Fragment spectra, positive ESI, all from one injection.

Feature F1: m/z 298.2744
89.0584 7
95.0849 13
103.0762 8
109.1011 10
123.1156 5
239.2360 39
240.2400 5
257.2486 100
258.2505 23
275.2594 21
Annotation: Ion formula C18H36NO2+; adduct and structure open. This scan alone may not settle the call. Estimated probability 0.93. It comes off at 7.7 min.
Peak formulas, by exact mass: 95.0849 C7H11+ | 103.0762 C5H11O2+ | 109.1011 C8H13+ | 239.2360 C16H31O+ (loss of C2H5NO) | 257.2486 C16H33O2+ (loss of C2H3N)

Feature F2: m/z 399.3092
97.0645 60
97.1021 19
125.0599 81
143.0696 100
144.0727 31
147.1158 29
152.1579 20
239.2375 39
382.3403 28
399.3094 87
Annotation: Ion formula probably C23H43O5+. This scan alone may not settle the call. It comes off at 7.8 min.

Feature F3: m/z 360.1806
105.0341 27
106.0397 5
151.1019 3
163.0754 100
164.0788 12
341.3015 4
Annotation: Ion formula C20H26NO5+; adduct and structure open. This scan alone may not settle the call. Estimated probability 0.94. It comes off at 7.8 min.
Peak formulas, by exact mass: 105.0341 C7H5O+ | 163.0754 C10H11O2+

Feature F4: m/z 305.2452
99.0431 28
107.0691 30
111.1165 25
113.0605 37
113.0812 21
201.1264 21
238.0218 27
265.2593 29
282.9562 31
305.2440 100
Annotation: Ion formula C18H34NaO2+; adduct and structure open. Another ion of the same compound would help confirm this. It comes off at 7.8 min.

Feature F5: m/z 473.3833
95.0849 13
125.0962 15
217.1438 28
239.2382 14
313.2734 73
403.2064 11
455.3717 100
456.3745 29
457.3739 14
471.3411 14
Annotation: Ion formula probably C27H53O6+. It comes off at 8.0 min.
Peak formulas, by exact mass: 95.0849 C7H11+ | 125.0962 C8H13O+ | 217.1438 C11H21O4+ | 239.2382 C16H31O+ | 313.2734 C19H37O3+ | 455.3717 C27H51O5+ (loss of H2O)

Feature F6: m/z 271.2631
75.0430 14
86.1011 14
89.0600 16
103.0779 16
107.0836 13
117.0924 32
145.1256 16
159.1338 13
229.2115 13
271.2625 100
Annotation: C17H35O2+; most likely C17H34O2 as [M+H]+. No structure assigned. It comes off at 8.0 min.

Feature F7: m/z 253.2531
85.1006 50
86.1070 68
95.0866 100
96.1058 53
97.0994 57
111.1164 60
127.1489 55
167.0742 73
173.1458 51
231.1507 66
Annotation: Ion formula probably C17H33O+. Some main peaks are unassigned, so the spectrum may be mixed. It comes off at 8.0 min.

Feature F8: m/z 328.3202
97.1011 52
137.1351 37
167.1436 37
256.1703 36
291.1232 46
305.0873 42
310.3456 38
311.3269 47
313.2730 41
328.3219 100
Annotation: Ion formula probably C20H42NO2+. This scan alone may not settle the call. Some main peaks are unassigned, so the spectrum may be mixed. It comes off at 8.0 min.

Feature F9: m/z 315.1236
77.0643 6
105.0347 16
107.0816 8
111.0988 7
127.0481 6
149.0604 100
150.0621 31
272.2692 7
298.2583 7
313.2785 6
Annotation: C18H19O5+; most likely C18H18O5 as [M+H]+. No structure assigned. This scan alone may not settle the call. Estimated probability 0.75. It comes off at 8.0 min.
Structure candidates for C18H18O5 [M+H]+, most likely first: Diethylene glycol dibenzoate, O=C(OCCOCCOC(=O)c1ccccc1)c1ccccc1, p=0.33 | none of these, p=0.67
Peak formulas, by exact mass: 149.0604 C9H9O2+

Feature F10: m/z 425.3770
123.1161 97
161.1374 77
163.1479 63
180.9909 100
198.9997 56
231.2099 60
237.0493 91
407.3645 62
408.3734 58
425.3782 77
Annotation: Ion formula probably C30H49O+. This scan alone may not settle the call. Some main peaks are unassigned, so the spectrum may be mixed. It comes off at 8.0 min.

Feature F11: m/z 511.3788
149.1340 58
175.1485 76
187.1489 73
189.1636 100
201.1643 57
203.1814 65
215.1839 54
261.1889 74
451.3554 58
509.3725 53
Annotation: Ion formula C33H51O4+; adduct and structure open. Some main peaks are unassigned, so the spectrum may be mixed. It comes off at 8.1 min.

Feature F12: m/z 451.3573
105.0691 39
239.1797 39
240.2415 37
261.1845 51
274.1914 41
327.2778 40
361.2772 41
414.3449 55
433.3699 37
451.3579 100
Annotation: Ion formula probably C31H47O2+. This scan alone may not settle the call. It comes off at 8.1 min.

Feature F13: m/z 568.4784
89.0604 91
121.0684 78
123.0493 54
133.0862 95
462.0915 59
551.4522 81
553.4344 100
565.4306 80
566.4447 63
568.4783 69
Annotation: Ion formula C30H66NO8+; adduct and structure open. This scan alone may not settle the call. Some main peaks are unassigned, so the spectrum may be mixed. It comes off at 8.1 min.

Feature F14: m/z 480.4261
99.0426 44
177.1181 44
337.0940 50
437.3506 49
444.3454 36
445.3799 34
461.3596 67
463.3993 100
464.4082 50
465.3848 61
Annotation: Ion formula C26H58NO6+; adduct and structure open. This scan alone may not settle the call. Some main peaks are unassigned, so the spectrum may be mixed. It comes off at 8.1 min.

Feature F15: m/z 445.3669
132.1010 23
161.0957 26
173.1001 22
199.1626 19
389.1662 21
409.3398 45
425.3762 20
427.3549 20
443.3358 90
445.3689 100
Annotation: Ion formula probably C29H49O3+. This scan alone may not settle the call. Some main peaks are unassigned, so the spectrum may be mixed. It comes off at 8.2 min.

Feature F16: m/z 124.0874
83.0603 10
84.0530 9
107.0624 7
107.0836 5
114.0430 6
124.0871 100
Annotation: Ion formula C6H10N3+; adduct and structure open. It comes off at 8.2 min.

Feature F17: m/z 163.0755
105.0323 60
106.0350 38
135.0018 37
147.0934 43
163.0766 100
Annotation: Ion formula C10H11O2+; adduct and structure open. This scan alone may not settle the call. It comes off at 8.2 min.

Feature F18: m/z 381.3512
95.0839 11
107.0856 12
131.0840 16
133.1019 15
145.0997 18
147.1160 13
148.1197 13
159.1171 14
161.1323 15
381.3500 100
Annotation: Ion formula probably C28H45+. This scan alone may not settle the call. It comes off at 8.3 min.

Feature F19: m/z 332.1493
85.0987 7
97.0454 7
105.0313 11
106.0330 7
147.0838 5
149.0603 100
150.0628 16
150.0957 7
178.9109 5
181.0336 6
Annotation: Ion formula probably C18H22NO5+. This scan alone may not settle the call. Estimated probability 0.84. It comes off at 8.4 min.
Peak formulas, by exact mass: 149.0603 C9H9O2+

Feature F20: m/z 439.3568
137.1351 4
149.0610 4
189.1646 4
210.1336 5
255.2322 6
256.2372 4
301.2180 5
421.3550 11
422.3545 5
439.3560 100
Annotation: Ion formula probably C30H47O2+. It comes off at 8.4 min.

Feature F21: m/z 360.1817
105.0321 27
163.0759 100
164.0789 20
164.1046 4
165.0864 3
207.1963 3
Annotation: [M+NH4]+ of C20H22O5; probably Di(propylene glycol) dibenzoate, CC(COCC(C)OC(=O)c1ccccc1)OC(=O)c1ccccc1 or a near isomer. Class: Benzene and substituted derivatives. This scan alone may not settle the call. Estimated probability 0.79. It comes off at 8.5 min.
Structure candidates for C20H22O5 [M+NH4]+, most likely first: Di(propylene glycol) dibenzoate, CC(COCC(C)OC(=O)c1ccccc1)OC(=O)c1ccccc1, p=0.46 | 2-(2-benzoyloxypropoxy)propyl benzoate, CC(COC(=O)c1ccccc1)OCC(C)OC(=O)c1ccccc1, p=0.19 | 2-(1-benzoyloxypropan-2-yloxy)propyl benzoate, CC(COC(=O)c1ccccc1)OC(C)COC(=O)c1ccccc1, p=0.09 | 3-(3-benzoyloxypropoxy)propyl benzoate, O=C(OCCCOCCCOC(=O)c1ccccc1)c1ccccc1, p=0.08 | none of these, p=0.18
Peak formulas, by exact mass: 163.0759 C10H11O2+

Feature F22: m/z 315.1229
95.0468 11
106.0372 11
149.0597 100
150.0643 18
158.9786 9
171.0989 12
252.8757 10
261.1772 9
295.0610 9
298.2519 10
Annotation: Ion formula probably C18H19O5+. Estimated probability 0.60. It comes off at 8.8 min.
Structure candidates for C18H18O5 [M+H]+, most likely first: Diethylene glycol dibenzoate, O=C(OCCOCCOC(=O)c1ccccc1)c1ccccc1, p=0.21 | none of these, p=0.79
Peak formulas, by exact mass: 149.0597 C9H9O2+

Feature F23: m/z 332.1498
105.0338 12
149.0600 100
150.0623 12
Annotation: Ion formula probably C18H22NO5+. Another ion of the same compound would help confirm this. Estimated probability 0.78. It comes off at 8.8 min.
Peak formulas, by exact mass: 105.0338 C7H5O+ | 149.0600 C9H9O2+

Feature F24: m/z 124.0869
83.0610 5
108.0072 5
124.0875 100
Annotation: Ion formula C6H10N3+; adduct and structure open. This scan alone may not settle the call. It comes off at 8.8 min.

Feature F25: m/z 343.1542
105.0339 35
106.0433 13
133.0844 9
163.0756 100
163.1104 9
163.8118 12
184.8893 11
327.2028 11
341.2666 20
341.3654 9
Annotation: [M+H]+ of C20H22O5, probably Di(propylene glycol) dibenzoate, CC(COCC(C)OC(=O)c1ccccc1)OC(=O)c1ccccc1. Estimated probability 0.72. It comes off at 9.0 min.
Structure candidates for C20H22O5 [M+H]+, most likely first: Di(propylene glycol) dibenzoate, CC(COCC(C)OC(=O)c1ccccc1)OC(=O)c1ccccc1, p=0.72 | 2-(2-benzoyloxypropoxy)propyl benzoate, CC(COC(=O)c1ccccc1)OCC(C)OC(=O)c1ccccc1, p=0.11 | 3-(3-benzoyloxypropoxy)propyl benzoate, O=C(OCCCOCCCOC(=O)c1ccccc1)c1ccccc1, p=0.07 | 3-(2-benzoyloxypropoxy)propyl benzoate, CC(COCCCOC(=O)c1ccccc1)OC(=O)c1ccccc1, p=0.05 | none of these, p=0.05
Peak formulas, by exact mass: 105.0339 C7H5O+ benzoyl | 163.0756 C10H11O2+ (piece *CC(C)OC(=O)c1ccccc1)

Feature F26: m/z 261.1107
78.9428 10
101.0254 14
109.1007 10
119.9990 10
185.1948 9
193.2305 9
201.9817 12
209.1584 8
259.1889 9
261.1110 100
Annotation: Low-mass fragments fit 109.1007 C8H13+. It comes off at 9.0 min.

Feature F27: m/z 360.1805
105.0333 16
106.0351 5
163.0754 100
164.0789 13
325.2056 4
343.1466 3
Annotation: [M+NH4]+ of C20H22O5; best candidate, uncertain: Di(propylene glycol) dibenzoate, CC(COCC(C)OC(=O)c1ccccc1)OC(=O)c1ccccc1. Class: Benzene and substituted derivatives. This scan alone may not settle the call. Estimated probability 0.56. It comes off at 9.1 min.
Structure candidates for C20H22O5 [M+NH4]+, most likely first: Di(propylene glycol) dibenzoate, CC(COCC(C)OC(=O)c1ccccc1)OC(=O)c1ccccc1, p=0.56 | 2-(2-benzoyloxypropoxy)propyl benzoate, CC(COC(=O)c1ccccc1)OCC(C)OC(=O)c1ccccc1, p=0.10 | 2-(1-benzoyloxypropan-2-yloxy)propyl benzoate, CC(COC(=O)c1ccccc1)OC(C)COC(=O)c1ccccc1, p=0.05 | 3-(3-benzoyloxypropoxy)propyl benzoate, O=C(OCCCOCCCOC(=O)c1ccccc1)c1ccccc1, p=0.04 | none of these, p=0.25
Peak formulas, by exact mass: 105.0333 C7H5O+ | 163.0754 C10H11O2+

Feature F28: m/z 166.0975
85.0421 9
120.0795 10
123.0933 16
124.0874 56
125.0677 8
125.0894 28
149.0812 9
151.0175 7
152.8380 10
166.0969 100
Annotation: Ion formula probably C8H12N3O+. It comes off at 9.1 min.

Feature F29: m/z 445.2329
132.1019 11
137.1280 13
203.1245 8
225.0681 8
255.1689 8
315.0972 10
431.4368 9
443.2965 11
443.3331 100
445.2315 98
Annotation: Ion formula probably C20H39NaO7P+. The call may need more than this one scan. It comes off at 9.1 min.

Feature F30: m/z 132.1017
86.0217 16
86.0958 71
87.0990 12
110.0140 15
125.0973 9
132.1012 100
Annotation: C6H14NO2+; most likely C6H13NO2 as [M+H]+. No structure assigned. Class: Carboxylic acids and derivatives. Estimated probability 0.86. It comes off at 9.1 min.
Structure candidates for C6H13NO2 [M+H]+, most likely first: Leucine, CC(C)CC(N)C(=O)O, p=0.34 | none of these, p=0.66
Peak formulas, by exact mass: 86.0958 C5H12N+ (loss of CH2O2) | 132.1012 precursor

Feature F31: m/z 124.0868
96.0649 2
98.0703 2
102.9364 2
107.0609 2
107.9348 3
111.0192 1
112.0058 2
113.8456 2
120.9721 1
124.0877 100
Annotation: Ion formula probably C6H10N3+. It comes off at 9.4 min.

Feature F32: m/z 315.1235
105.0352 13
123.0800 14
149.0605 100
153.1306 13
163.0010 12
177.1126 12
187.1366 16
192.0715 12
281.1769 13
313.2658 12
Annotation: C18H19O5+; most likely C18H18O5 as [M+H]+. No structure assigned. It comes off at 9.4 min.

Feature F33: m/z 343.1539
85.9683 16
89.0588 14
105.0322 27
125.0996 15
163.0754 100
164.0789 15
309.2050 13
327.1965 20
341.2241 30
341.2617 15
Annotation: [M+H]+ of C20H22O5; probably Di(propylene glycol) dibenzoate, CC(COCC(C)OC(=O)c1ccccc1)OC(=O)c1ccccc1 or a near isomer. Some main peaks are unassigned, so the spectrum may be mixed. It comes off at 9.5 min.

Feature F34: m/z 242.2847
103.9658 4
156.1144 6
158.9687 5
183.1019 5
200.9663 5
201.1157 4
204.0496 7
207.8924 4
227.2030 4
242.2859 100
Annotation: Ion formula probably C16H36N+. It comes off at 9.6 min.

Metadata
Organism or sample type: Homo sapiens
Mass spectrometer: maXis
Preparation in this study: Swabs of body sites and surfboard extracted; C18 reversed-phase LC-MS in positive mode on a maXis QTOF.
This injection: method: C18 reversed phase, positive mode, maXis; material: skin swab: Naval
Study: Surferbiome Ireland
